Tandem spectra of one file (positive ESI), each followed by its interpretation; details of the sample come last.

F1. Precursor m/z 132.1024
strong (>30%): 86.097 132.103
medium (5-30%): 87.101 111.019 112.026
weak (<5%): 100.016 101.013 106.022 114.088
Tentatively Leucine, CC(C)CC(N)C(=O)O or a related isomer (C6H13NO2, [M+H]+). Likely class: Carboxylic acids and derivatives. A better scan would help confirm this. Observed at 10.2 min.
Peak assignments: 132.103 = precursor | 86.097 = C5H12N+
Chance of each structure for C6H13NO2 [M+H]+: Leucine, CC(C)CC(N)C(=O)O, p=0.67 | Isoleucine, CCC(C)C(N)C(=O)O, p=0.04 | none of these, p=0.29

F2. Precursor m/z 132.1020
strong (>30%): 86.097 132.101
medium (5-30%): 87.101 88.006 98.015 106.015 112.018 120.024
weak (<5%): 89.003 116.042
C6H14NO2+; most likely C6H13NO2 as [M+H]+. No structure assigned. Likely class: Carboxylic acids and derivatives. A better scan would help confirm this. Observed at 10.5 min.
Peak assignments: 132.101 = precursor | 86.097 = C5H12N+
Chance of each structure for C6H13NO2 [M+H]+: Leucine, CC(C)CC(N)C(=O)O, p=0.47 | Isoleucine, CCC(C)C(N)C(=O)O, p=0.06 | none of these, p=0.47

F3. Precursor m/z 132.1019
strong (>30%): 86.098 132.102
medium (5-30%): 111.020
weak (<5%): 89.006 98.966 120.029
Tentatively Leucine, CC(C)CC(N)C(=O)O or a related isomer (C6H13NO2, [M+H]+). Likely class: Carboxylic acids and derivatives. Observed at 10.6 min.
Peak assignments: 132.102 = precursor | 86.098 = C5H12N+
Chance of each structure for C6H13NO2 [M+H]+: Leucine, CC(C)CC(N)C(=O)O, p=0.63 | Isoleucine, CCC(C)C(N)C(=O)O, p=0.06 | none of these, p=0.31

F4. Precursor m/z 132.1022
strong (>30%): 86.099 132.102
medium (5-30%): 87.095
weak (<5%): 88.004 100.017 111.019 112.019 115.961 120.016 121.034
Composition C6H14NO2+; not identified further. A better scan would help confirm this. Observed at 10.3 min.

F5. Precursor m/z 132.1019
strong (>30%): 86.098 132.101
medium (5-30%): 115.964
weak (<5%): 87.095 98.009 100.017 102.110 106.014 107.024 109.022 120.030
C6H14NO2+; most likely C6H13NO2 as [M+H]+. No structure assigned. Likely class: Carboxylic acids and derivatives. A better scan would help confirm this. Observed at 10.6 min.
Peak assignments: 132.101 = precursor | 86.098 = C5H12N+
Chance of each structure for C6H13NO2 [M+H]+: Leucine, CC(C)CC(N)C(=O)O, p=0.47 | Isoleucine, CCC(C)C(N)C(=O)O, p=0.06 | none of these, p=0.47

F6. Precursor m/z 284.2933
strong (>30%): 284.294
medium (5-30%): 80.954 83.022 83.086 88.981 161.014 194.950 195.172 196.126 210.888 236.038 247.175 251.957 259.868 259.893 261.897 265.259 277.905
Ion formula probably C18H38NO+. A better scan would help confirm this. Observed at 10.5 min.

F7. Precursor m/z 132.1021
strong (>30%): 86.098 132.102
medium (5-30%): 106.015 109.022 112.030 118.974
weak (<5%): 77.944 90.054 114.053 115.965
C6H14NO2+; most likely C6H13NO2 as [M+H]+. No structure assigned. Likely class: Carboxylic acids and derivatives. A better scan would help confirm this. Observed at 10.4 min.
Peak assignments: 132.102 = precursor | 90.054 = C3H8NO2+ | 86.098 = C5H12N+
Chance of each structure for C6H13NO2 [M+H]+: Leucine, CC(C)CC(N)C(=O)O, p=0.47 | Isoleucine, CCC(C)C(N)C(=O)O, p=0.06 | none of these, p=0.47

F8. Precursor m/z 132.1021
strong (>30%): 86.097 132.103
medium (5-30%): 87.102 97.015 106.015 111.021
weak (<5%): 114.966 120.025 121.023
Tentatively Leucine, CC(C)CC(N)C(=O)O or a related isomer (C6H13NO2, [M+H]+). Likely class: Carboxylic acids and derivatives. A better scan would help confirm this. Observed at 10.4 min.
Peak assignments: 132.103 = precursor | 86.097 = C5H12N+
Chance of each structure for C6H13NO2 [M+H]+: Leucine, CC(C)CC(N)C(=O)O, p=0.67 | Isoleucine, CCC(C)C(N)C(=O)O, p=0.04 | none of these, p=0.29

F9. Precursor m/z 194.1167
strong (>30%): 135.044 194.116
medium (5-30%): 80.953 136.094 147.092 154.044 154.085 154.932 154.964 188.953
Composition C11H16NO2+; not identified further. A better scan would help confirm this. Observed at 10.7 min.

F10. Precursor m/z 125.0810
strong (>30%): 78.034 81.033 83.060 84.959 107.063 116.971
Ion formula probably C5H9N4+. A better scan would help confirm this. Observed at 10.3 min.

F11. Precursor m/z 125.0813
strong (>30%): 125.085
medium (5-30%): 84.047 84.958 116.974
Ion formula probably C5H9N4+. A better scan would help confirm this. Observed at 10.6 min.

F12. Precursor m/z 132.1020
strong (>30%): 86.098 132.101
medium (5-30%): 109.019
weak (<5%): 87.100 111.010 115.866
Tentatively Leucine, CC(C)CC(N)C(=O)O or a related isomer (C6H13NO2, [M+H]+). Likely class: Carboxylic acids and derivatives. Observed at 10.7 min.
Peak assignments: 132.101 = precursor | 86.098 = C5H12N+
Chance of each structure for C6H13NO2 [M+H]+: Leucine, CC(C)CC(N)C(=O)O, p=0.60 | Isoleucine, CCC(C)C(N)C(=O)O, p=0.09 | none of these, p=0.31

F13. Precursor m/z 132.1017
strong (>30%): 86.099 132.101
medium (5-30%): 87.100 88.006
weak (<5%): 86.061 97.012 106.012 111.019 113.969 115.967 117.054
Composition C6H14NO2+; not identified further. A better scan would help confirm this. Observed at 10.5 min.

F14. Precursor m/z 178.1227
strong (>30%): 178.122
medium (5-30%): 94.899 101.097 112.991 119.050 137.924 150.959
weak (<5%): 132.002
Ion formula probably C11H16NO+. A better scan would help confirm this. Observed at 10.3 min.

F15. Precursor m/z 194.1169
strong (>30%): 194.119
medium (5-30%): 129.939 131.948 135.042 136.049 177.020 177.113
Composition C11H16NO2+; not identified further. A better scan would help confirm this. Observed at 10.7 min.
Peak assignments: 194.119 = precursor | 135.042 = C8H7O2+
Chance of each structure: (4-carboxyphenyl)methyl-trimethylazanium, C[N+](C)(C)Cc1ccc(C(=O)O)cc1 as [M]+, p=0.13 | 2-phenyl-2-(trimethylazaniumyl)acetate, C[N+](C)(C)C(C(=O)[O-])c1ccccc1 as [M+H]+, p=0.03 | C[N+](C)(C)CC(=O)c1ccc(O)cc1 as [M]+ (in silico), p=0.03 | none of these, p=0.81

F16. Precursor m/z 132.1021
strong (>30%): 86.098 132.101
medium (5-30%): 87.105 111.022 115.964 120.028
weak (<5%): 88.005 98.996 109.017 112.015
Tentatively Leucine, CC(C)CC(N)C(=O)O or a related isomer (C6H13NO2, [M+H]+). Likely class: Carboxylic acids and derivatives. Observed at 10.6 min.
Peak assignments: 132.101 = precursor | 86.098 = C5H12N+
Chance of each structure for C6H13NO2 [M+H]+: Leucine, CC(C)CC(N)C(=O)O, p=0.62 | Isoleucine, CCC(C)C(N)C(=O)O, p=0.06 | none of these, p=0.32

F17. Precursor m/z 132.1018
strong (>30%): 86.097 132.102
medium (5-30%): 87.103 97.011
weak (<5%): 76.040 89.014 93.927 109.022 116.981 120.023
Tentatively Leucine, CC(C)CC(N)C(=O)O or a related isomer (C6H13NO2, [M+H]+). Likely class: Carboxylic acids and derivatives. Observed at 10.5 min.
Peak assignments: 132.102 = precursor | 86.097 = C5H12N+
Chance of each structure for C6H13NO2 [M+H]+: Leucine, CC(C)CC(N)C(=O)O, p=0.70 | Isoleucine, CCC(C)C(N)C(=O)O, p=0.05 | none of these, p=0.25

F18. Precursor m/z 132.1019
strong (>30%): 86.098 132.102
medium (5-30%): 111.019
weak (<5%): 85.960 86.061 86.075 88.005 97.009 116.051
Tentatively Leucine, CC(C)CC(N)C(=O)O or a related isomer (C6H13NO2, [M+H]+). Likely class: Carboxylic acids and derivatives. Observed at 10.5 min.
Peak assignments: 132.102 = precursor | 86.098 = C5H12N+
Chance of each structure for C6H13NO2 [M+H]+: Leucine, CC(C)CC(N)C(=O)O, p=0.63 | Isoleucine, CCC(C)C(N)C(=O)O, p=0.06 | none of these, p=0.31

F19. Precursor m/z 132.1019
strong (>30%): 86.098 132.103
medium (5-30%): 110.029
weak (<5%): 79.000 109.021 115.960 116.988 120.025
Tentatively Leucine, CC(C)CC(N)C(=O)O or a related isomer (C6H13NO2, [M+H]+). Likely class: Carboxylic acids and derivatives. Observed at 10.4 min.
Peak assignments: 132.103 = precursor | 86.098 = C5H12N+
Chance of each structure for C6H13NO2 [M+H]+: Leucine, CC(C)CC(N)C(=O)O, p=0.51 | Isoleucine, CCC(C)C(N)C(=O)O, p=0.07 | none of these, p=0.42

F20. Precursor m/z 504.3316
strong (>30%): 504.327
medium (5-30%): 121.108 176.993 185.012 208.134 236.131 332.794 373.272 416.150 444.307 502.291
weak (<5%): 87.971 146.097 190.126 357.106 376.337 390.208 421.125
Precursor loses C2H4O2 to 444.307. Observed at 10.2 min.

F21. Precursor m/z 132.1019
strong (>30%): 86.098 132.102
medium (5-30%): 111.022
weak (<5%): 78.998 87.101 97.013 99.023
[M+H]+ of C6H13NO2; probably Leucine, CC(C)CC(N)C(=O)O or a near isomer. Likely class: Carboxylic acids and derivatives. Observed at 10.4 min.
Peak assignments: 132.102 = precursor | 86.098 = C5H12N+
Chance of each structure for C6H13NO2 [M+H]+: Leucine, CC(C)CC(N)C(=O)O, p=0.72 | Isoleucine, CCC(C)C(N)C(=O)O, p=0.05 | none of these, p=0.23

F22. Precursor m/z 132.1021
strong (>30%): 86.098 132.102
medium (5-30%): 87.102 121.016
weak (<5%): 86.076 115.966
Tentatively Leucine, CC(C)CC(N)C(=O)O or a related isomer (C6H13NO2, [M+H]+). Likely class: Carboxylic acids and derivatives. Observed at 10.5 min.
Peak assignments: 132.102 = precursor | 86.098 = C5H12N+
Chance of each structure for C6H13NO2 [M+H]+: Leucine, CC(C)CC(N)C(=O)O, p=0.60 | Isoleucine, CCC(C)C(N)C(=O)O, p=0.09 | none of these, p=0.31

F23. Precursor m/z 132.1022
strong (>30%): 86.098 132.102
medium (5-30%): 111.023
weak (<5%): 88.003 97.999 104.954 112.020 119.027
C6H14NO2+; most likely C6H13NO2 as [M+H]+. No structure assigned. A better scan would help confirm this. Observed at 10.7 min.
Peak assignments: 132.102 = precursor | 86.098 = C5H12N+
Chance of each structure for C6H13NO2 [M+H]+: Isoleucine, CCC(C)C(N)C(=O)O, p=0.23 | Leucine, CC(C)CC(N)C(=O)O, p=0.04 | none of these, p=0.73

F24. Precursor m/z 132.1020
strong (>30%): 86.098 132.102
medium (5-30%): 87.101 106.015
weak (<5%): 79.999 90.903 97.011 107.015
C6H14NO2+; most likely C6H13NO2 as [M+H]+. No structure assigned. Likely class: Carboxylic acids and derivatives. A better scan would help confirm this. Observed at 10.6 min.
Peak assignments: 132.102 = precursor | 86.098 = C5H12N+
Chance of each structure for C6H13NO2 [M+H]+: Leucine, CC(C)CC(N)C(=O)O, p=0.45 | Isoleucine, CCC(C)C(N)C(=O)O, p=0.07 | none of these, p=0.48

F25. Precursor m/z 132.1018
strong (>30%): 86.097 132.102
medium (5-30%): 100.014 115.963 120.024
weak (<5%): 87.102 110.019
C6H14NO2+; most likely C6H13NO2 as [M+H]+. No structure assigned. Likely class: Carboxylic acids and derivatives. A better scan would help confirm this. Observed at 10.6 min.
Peak assignments: 132.102 = precursor | 86.097 = C5H12N+
Chance of each structure for C6H13NO2 [M+H]+: Leucine, CC(C)CC(N)C(=O)O, p=0.45 | Isoleucine, CCC(C)C(N)C(=O)O, p=0.09 | none of these, p=0.46

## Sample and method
Mass spectrometer: maXis
Study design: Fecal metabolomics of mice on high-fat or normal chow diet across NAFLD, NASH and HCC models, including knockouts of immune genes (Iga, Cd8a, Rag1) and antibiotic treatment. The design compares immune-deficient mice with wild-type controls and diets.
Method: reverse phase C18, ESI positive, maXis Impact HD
Run type: blank
Study: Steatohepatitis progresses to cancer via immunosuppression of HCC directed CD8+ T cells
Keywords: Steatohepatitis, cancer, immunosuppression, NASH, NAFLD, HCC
